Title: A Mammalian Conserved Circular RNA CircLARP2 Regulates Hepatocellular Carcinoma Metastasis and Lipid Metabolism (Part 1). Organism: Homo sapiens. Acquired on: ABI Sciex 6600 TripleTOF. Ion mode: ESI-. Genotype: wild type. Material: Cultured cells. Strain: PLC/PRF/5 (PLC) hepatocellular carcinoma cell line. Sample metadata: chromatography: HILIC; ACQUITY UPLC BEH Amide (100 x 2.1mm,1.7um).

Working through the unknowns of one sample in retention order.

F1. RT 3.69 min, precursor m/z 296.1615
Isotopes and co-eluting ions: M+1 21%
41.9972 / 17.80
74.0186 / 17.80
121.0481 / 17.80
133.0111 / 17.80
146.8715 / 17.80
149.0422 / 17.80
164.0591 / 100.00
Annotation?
Candidate ion formulas, none certain: C14H22N3O4- (score 0.13, explains 52%).

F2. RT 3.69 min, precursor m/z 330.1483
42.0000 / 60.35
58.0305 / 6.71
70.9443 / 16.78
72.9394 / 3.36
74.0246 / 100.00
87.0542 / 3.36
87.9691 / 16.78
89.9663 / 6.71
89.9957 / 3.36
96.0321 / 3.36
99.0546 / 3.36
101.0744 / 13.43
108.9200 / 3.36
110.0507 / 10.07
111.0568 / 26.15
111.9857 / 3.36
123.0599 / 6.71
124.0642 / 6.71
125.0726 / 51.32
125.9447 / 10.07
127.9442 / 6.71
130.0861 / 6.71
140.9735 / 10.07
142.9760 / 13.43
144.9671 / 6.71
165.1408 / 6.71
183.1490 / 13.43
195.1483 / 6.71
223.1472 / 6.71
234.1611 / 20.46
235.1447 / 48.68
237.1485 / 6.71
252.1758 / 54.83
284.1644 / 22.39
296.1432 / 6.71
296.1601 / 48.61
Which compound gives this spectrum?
Likely formula C14H25N3O4S ([M-H]-, ion C14H24N3O4S-). Estimated probability 0.76.

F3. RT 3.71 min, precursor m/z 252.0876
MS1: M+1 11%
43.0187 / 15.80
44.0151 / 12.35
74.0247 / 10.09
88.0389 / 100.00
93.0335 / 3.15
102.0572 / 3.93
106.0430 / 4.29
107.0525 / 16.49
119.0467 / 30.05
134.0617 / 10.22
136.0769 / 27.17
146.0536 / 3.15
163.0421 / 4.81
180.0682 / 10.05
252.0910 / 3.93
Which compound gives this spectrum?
Small ions: 74.0247 C2H4NO2-, 43.0187 C2H3O-.

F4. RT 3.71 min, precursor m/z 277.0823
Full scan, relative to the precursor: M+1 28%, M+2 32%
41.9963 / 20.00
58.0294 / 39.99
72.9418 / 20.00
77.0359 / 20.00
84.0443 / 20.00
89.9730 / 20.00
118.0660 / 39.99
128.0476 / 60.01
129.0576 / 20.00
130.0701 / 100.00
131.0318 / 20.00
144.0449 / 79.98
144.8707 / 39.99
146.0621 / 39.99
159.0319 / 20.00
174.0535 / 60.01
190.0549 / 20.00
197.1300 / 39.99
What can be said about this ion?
Likely formula C13H14N2O5 ([M-H]-, ion C13H13N2O5-). This scan alone may not settle the call. Estimated probability 0.82.
Structure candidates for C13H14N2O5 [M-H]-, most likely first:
0.05 2-acetamido-4-(2-formamidophenyl)-4-oxobutanoic acid, CC(=O)NC(CC(=O)c1ccccc1NC=O)C(=O)O (in silico)
0.04 CC(=O)NC(CC1(O)C(=O)Nc2ccccc21)C(=O)O (in silico)
0.03 CC(=O)N1C(C(=O)O)CC2(O)c3ccccc3NC12O
0.88 none of these

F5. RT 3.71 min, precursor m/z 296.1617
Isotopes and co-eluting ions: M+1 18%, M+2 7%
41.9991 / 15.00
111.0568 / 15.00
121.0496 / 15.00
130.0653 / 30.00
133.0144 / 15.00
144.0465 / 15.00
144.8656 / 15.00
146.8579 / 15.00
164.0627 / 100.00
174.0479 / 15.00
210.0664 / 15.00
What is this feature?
Candidate ion formulas, none certain: C14H22N3O4- (score 0.65, explains 62%). If right, neutral C14H23N3O4, [M-H]-. Small ions: 111.0568 C5H7N2O-.

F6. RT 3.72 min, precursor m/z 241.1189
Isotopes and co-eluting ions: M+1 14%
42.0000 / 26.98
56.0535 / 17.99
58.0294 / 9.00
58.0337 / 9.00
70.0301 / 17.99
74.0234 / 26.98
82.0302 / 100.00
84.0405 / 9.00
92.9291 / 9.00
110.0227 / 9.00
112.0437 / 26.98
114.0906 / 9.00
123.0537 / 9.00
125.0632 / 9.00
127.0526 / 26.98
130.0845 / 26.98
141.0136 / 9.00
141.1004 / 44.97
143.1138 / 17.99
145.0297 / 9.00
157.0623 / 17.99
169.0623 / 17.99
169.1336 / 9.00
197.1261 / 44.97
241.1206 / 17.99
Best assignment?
Likely formula C11H18N2O4 ([M-H]-, ion C11H17N2O4-).

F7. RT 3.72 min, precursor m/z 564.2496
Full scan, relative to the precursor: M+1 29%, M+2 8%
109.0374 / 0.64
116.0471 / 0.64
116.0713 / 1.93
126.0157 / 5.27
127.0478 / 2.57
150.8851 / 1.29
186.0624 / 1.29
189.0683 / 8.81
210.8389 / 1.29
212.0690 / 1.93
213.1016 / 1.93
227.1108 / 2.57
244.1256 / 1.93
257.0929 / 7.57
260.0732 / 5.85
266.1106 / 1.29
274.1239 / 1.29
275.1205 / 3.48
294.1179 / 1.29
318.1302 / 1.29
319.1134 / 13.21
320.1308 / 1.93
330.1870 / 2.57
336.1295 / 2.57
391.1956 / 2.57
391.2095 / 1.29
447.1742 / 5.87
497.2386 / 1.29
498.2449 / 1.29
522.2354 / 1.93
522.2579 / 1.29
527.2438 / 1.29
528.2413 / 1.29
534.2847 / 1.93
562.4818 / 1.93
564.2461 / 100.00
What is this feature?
Precursor loses C2H2O to 522.2354. Small ions: 116.0713 C5H10NO2-.

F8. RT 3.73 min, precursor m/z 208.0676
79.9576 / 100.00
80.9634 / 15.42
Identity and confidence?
Tentatively 3[N-Morpholino]propane sulfonic acid, O=S(=O)(O)CCCN1CCOCC1 or a related isomer (C7H15NO4S, [M-H]-). Estimated probability 0.67.
Structure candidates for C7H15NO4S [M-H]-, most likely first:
0.34 3[N-Morpholino]propane sulfonic acid, O=S(=O)(O)CCCN1CCOCC1
0.66 none of these

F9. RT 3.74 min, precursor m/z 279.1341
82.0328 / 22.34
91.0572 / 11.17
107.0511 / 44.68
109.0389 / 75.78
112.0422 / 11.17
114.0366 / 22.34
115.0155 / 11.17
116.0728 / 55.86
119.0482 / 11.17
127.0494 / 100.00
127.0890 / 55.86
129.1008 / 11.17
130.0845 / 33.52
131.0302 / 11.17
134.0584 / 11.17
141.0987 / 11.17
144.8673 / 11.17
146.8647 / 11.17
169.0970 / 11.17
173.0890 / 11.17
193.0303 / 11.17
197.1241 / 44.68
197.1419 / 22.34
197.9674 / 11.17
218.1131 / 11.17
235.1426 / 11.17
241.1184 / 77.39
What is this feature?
The ion is C14H19N2O4-. This scan alone may not settle the call.

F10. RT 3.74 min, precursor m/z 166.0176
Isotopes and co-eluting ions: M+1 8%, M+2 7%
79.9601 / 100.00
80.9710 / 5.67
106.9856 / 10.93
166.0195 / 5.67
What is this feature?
Likely inorganic or metal-containing ion. Estimated probability 0.80.

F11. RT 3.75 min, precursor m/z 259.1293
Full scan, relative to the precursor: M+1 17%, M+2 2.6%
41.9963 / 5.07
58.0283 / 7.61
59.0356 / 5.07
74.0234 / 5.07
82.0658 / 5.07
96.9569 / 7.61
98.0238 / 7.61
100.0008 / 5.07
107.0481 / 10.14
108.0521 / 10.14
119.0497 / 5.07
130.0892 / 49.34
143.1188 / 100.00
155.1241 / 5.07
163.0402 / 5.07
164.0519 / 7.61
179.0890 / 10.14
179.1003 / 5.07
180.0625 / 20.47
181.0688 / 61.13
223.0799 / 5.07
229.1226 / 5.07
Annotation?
Peaks explained: 143.1188 C7H15N2O-, 98.0238 C4H4NO2-. Likely formula C11H20N2O5 ([M-H]-, ion C11H19N2O5-). Much of the strong signal is not assigned to this ion.

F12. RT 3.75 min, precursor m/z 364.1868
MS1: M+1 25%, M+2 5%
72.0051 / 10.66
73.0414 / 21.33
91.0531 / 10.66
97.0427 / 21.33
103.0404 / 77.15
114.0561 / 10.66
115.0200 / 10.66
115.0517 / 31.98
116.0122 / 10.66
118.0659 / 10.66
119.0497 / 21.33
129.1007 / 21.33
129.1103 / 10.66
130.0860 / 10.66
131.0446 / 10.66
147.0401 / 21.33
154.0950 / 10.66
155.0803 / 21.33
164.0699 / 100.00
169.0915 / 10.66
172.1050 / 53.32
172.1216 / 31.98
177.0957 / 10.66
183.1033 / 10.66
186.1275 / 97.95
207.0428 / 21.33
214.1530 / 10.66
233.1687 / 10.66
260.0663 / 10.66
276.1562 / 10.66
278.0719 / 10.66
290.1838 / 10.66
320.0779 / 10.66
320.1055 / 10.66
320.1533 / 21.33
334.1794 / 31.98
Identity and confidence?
Fragment formulas: 186.1275 C13H16N-, 115.0517 C4H7N2O2-, 103.0404 C4H7O3-. Tentative composition C18H26N3O5-. Estimated probability 0.59.
Structure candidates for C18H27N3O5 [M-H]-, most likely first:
0.14 Leu-Ser-Phe, CC(C)CC(N)C(=O)NC(CO)C(=O)NC(Cc1ccccc1)C(=O)O
0.09 Ser-Leu-Phe, CC(C)CC(NC(=O)C(N)CO)C(=O)NC(Cc1ccccc1)C(=O)O
0.08 Ser-Ile-Phe, CCC(C)C(NC(=O)C(N)CO)C(=O)NC(Cc1ccccc1)C(=O)O
0.08 Ile-Ser-Phe, CCC(C)C(N)C(=O)NC(CO)C(=O)NC(Cc1ccccc1)C(=O)O
0.04 Val-Thr-Phe, CC(C)C(N)C(=O)NC(C(=O)NC(Cc1ccccc1)C(=O)O)C(C)O
0.57 none of these

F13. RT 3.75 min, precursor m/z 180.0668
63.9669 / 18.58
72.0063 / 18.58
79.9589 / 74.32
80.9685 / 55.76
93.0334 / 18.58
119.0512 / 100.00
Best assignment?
Fragment formulas: 119.0512 C8H7O-, 93.0334 C6H5O-. The ion is C9H10NO3-. Possibly formed in the source. Much of the strong signal is not assigned to this ion.

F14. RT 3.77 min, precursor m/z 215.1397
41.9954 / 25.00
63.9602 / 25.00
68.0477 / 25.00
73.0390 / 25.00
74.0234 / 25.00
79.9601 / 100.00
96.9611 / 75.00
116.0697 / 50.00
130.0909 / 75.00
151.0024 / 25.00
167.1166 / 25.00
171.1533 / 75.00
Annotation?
Likely formula C10H20N2O3 ([M-H]-, ion C10H19N2O3-). Much of the strong signal is not assigned to this ion.

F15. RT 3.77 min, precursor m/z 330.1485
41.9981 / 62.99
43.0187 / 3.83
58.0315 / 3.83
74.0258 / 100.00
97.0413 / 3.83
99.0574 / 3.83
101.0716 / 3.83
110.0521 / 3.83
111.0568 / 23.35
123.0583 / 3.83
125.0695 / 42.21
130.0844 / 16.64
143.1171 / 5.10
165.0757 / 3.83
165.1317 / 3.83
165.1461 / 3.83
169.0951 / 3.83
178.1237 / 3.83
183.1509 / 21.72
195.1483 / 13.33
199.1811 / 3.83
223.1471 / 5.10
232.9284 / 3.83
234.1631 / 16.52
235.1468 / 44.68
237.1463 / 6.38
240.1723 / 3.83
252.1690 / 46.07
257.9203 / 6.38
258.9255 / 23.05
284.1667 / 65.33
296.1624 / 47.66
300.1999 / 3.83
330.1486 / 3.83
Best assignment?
Main product ions: 74.0258 C2H4NO2-, 41.9981 CNO-. Likely formula C14H25N3O4S ([M-H]-, ion C14H24N3O4S-).

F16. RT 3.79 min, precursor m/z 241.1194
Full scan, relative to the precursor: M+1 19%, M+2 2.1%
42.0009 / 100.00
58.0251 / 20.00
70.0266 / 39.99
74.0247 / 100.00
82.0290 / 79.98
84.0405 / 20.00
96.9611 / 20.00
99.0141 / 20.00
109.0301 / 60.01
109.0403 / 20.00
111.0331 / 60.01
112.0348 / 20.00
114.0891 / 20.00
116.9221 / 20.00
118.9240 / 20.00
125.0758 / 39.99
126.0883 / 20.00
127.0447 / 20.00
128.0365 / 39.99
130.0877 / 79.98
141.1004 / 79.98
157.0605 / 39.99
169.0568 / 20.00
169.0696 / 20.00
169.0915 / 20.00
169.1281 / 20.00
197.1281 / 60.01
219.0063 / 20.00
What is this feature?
Fragments: 197.1281 C10H17N2O2-, 157.0605 C6H9N2O3-, 130.0877 C6H12NO2-, 109.0301 C6H5O2-, 82.0290 C4H4NO-, 74.0247 C2H4NO2-. Tentative composition C11H17N2O4-.
